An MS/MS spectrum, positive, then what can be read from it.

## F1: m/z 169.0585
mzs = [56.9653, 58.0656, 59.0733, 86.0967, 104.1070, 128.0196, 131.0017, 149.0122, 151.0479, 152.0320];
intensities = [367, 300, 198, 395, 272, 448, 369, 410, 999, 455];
label = ["", "C3H8N+", "", "", "", "", "", "", "C5H8N2NaO2+ (H2O lost)", "C5H7NNaO3+ (NH3 lost)"]
[M+Na]+ of C5H10N2O3; a weak lead is Glutamine, NC(=O)CCC(N)C(=O)O or something close to it. Class: Carboxylic acids and derivatives. RT = 80 s.
Ranked candidates for C5H10N2O3 [M+Na]+: Glutamine, NC(=O)CCC(N)C(=O)O, p=0.33 | something else, p=0.67

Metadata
Organism: Camellia sinensis
Instrument: Thermo Q-Exactive Focus
Run details: material: dark tea leaves
Project: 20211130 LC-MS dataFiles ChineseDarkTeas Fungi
